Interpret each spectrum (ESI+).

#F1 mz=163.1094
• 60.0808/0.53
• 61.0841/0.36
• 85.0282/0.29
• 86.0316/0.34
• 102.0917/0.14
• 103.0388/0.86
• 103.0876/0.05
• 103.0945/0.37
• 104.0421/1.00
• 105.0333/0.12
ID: Small ions: 103.0388 C4H7O3+, 102.0917 C5H12NO+, 60.0808 C3H10N+. The spectrum may be mixed. Observed at 456 s. Energy setting: 40.

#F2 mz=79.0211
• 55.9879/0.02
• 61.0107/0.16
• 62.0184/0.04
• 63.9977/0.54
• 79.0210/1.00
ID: Neutral losses: H2O to 61.0107. Likely Dimethyl sulfoxide, C[S+](C)[O-] or a close isomer (C2H6OS, [M+H]+). Confidence 0.87. Observed at 454 s. Energy setting: 40.
Chance of each structure for C2H6OS [M+H]+: Dimethyl sulfoxide, C[S+](C)[O-] (0.45); something else (0.55)

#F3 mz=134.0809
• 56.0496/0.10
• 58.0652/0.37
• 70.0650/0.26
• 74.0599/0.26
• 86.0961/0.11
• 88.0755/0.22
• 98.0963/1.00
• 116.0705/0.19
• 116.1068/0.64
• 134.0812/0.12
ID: Main product ions: 74.0599 C3H8NO+, 70.0650 C4H8N+, 58.0652 C3H8N+. Likely formula C5H11NO3 ([M+H]+, ion C5H12NO3+). The spectrum may be mixed. Observed at 446 s. Energy setting: 40.

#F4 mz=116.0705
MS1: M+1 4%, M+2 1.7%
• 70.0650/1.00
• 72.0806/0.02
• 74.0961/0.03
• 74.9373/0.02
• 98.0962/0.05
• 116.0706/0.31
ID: Neutral losses: CH2O2 to 70.0650. Likely formula C5H9NO2 ([M+H]+, ion C5H10NO2+). Confidence 0.78. Observed at 455 s. Energy setting: 40.
Chance of each structure for C5H9NO2 [M+H]+: Proline, O=C(O)C1CCCN1 (0.18); something else (0.82)

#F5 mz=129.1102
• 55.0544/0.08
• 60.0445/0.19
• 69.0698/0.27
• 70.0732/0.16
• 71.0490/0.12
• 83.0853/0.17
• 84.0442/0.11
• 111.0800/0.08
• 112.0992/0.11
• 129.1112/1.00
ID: The ion is C7H14NO+. The selected precursor is its M+1 isotope peak. Confidence 0.98. The spectrum may be mixed. Observed at 447 s. Energy setting: 40.

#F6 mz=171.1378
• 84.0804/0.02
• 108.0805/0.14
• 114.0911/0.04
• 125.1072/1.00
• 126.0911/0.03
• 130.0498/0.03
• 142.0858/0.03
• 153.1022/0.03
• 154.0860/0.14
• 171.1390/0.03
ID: Tentative composition C10H19O2+. The spectrum may be mixed. Observed at 453 s. Energy setting: 40.

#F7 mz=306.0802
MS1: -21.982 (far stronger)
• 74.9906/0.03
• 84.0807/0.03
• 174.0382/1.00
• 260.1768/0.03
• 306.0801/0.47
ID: Neutral losses: C5H8O4 to 174.0382. Tentative composition C10H13N5NaO5+. Confidence 0.51. Observed at 455 s. Energy setting: 40.
Chance of each structure for C10H13N5O5 [M+Na]+: Guanosine, Nc1nc2c(ncn2C2OC(CO)C(O)C2O)c(=O)[nH]1 (0.48); something else (0.52)

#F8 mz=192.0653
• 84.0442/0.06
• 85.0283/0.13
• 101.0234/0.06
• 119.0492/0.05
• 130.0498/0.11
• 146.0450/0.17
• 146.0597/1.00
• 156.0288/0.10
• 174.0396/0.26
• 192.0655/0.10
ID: Neutral losses: CH2O2 to 146.0597. Likely formula C10H9NO3 ([M+H]+, ion C10H10NO3+). Confidence 0.73. The spectrum may be mixed. Observed at 448 s. Energy setting: 40.
Chance of each structure for C10H9NO3 [M+H]+: 5-hydroxyindole-3-acetic acid, O=C(O)Cc1c[nH]c2ccc(O)cc12 (0.07); 2-oxo-1,2,3,4-tetrahydroquinoline-4-carboxylic acid, O=C(O)C1CC(O)=Nc2ccccc21 (0.07); (2-oxo-2,3-dihydro-1H-indol-3-yl)acetic acid, O=C(O)CC1C(O)=Nc2ccccc21 (0.03); something else (0.83)

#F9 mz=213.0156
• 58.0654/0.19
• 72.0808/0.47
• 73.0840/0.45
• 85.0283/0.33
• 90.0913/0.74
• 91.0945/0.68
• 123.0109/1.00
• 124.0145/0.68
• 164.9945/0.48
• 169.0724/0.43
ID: Small ions: 85.0283 C4H5O2+. The spectrum may be mixed. Observed at 448 s. Energy setting: 40.

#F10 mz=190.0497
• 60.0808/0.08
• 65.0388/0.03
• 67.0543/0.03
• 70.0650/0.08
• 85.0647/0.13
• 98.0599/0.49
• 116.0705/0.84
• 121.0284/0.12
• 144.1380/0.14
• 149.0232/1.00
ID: Tentative composition C10H8NO3+. The spectrum may be mixed. Observed at 447 s. Energy setting: 40.

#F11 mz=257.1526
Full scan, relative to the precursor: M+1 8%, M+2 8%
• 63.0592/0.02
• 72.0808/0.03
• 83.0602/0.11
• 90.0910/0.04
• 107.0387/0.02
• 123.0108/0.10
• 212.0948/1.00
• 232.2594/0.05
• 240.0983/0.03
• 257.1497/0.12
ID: Neutral losses: C2H7N to 212.0948. Small ions: 83.0602 C4H7N2+. Observed at 457 s. Energy setting: 40.

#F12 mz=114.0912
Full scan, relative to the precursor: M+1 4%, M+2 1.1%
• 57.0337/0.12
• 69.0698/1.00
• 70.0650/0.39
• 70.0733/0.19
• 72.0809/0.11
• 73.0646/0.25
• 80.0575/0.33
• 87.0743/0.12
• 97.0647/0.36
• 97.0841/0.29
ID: Neutral losses: NH3 to 97.0647, C2H2O to 72.0809, CH3NO to 69.0698. Likely formula C6H11NO ([M+H]+, ion C6H12NO+). Confidence 0.86. Observed at 453 s. Energy setting: 40.

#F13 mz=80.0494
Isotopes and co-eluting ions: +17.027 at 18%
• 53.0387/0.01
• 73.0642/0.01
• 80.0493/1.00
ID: Neutral losses: HCN to 53.0387. The ion is C5H6N+. May be an in-source fragment. Confidence 0.98. Observed at 458 s. Energy setting: 40.

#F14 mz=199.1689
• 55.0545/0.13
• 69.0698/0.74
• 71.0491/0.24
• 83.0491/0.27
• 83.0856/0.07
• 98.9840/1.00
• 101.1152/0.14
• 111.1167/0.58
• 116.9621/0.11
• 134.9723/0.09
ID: Likely formula C12H22O2 ([M+H]+, ion C12H23O2+). A better scan would help confirm this. Confidence 0.76. The spectrum may be mixed. Observed at 449 s. Energy setting: 40.
Chance of each structure: Citronellyl acetate, CC(=O)OCCC(C)CCC=C(C)C as [M+H]+ (0.12); 5-Dodecanolide, CCCCCCCC1CCCC(=O)O1 as [M+H]+ (0.06); CC(C)C(=O)OCC(C)(C)C(O)C(C)C as [M+H-H2O]+ (0.04); something else (0.78)

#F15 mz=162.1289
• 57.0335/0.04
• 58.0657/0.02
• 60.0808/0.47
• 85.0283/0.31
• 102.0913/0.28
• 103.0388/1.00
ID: No confident match or formula. The spectrum may be mixed. Observed at 456 s. Energy setting: 40.

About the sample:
Acquired on: Thermo Q Exactive HF-X Orbitrap
Sample: method: data-dependent MS/MS, positive mode; run type: pooled QC; chromatography: HILIC; SeQuant ZIC- pHILIC (150 x 2.1mm,5um); material: Brain
Dataset: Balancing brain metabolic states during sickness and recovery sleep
